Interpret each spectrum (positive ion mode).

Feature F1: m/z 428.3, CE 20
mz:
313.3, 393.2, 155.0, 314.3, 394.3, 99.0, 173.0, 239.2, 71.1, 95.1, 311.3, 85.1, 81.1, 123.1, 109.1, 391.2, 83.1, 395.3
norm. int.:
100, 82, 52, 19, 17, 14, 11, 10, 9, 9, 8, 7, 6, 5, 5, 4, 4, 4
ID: Best ion formula, uncertain: C19H43NO7P+. Another ion of the same compound would help confirm this. Elutes at 6.5 min.

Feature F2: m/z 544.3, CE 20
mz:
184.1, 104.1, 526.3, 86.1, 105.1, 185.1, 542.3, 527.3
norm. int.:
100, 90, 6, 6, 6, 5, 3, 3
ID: Composition C28H51NO7P+; not identified further. Elutes at 6.4 min.

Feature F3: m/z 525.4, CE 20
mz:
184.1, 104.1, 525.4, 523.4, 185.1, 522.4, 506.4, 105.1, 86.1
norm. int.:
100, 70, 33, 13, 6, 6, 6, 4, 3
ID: Composition C26H55NO7P+; not identified further. What was isolated is the M+1 isotope of that ion. Elutes at 6.3 min.

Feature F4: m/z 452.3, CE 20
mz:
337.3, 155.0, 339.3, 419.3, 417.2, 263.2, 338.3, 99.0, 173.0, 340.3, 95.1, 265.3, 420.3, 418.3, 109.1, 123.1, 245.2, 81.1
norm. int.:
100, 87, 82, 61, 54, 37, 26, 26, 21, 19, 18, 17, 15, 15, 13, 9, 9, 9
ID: Best ion formula, uncertain: C21H43NO7P+. Another ion of the same compound would help confirm this. Elutes at 6.5 min.

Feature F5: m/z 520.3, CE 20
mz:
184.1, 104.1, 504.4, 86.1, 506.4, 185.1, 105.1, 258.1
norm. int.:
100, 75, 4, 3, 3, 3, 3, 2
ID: Composition C26H51NO7P+; not identified further. Elutes at 6.5 min.

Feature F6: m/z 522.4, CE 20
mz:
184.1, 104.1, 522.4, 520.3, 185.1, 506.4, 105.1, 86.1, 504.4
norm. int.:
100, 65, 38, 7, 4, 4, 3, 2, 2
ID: Composition C26H53NO7P+; not identified further. Elutes at 6.3 min.

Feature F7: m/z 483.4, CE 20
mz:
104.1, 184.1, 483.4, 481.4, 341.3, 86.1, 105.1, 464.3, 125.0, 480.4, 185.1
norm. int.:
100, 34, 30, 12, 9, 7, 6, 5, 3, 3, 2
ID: Composition C24H53NO6P+; not identified further. What was isolated is the M+1 isotope of that ion. Elutes at 6.2 min.

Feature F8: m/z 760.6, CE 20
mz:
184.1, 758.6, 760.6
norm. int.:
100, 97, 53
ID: Probably PC 34:1, C42H82NO8P, as [M+H]+. Estimated probability 0.89. Elutes at 6.3 min.

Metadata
Organism: Homo sapiens
MS platform: Bruker Impact II QqTOF
Clinical group: compensated NAFLD-related cirrhosis
Material: serum
Method: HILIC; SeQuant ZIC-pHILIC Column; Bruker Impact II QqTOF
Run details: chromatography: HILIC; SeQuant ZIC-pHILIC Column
Study: Cirrhosis-related metabolomics study
Repository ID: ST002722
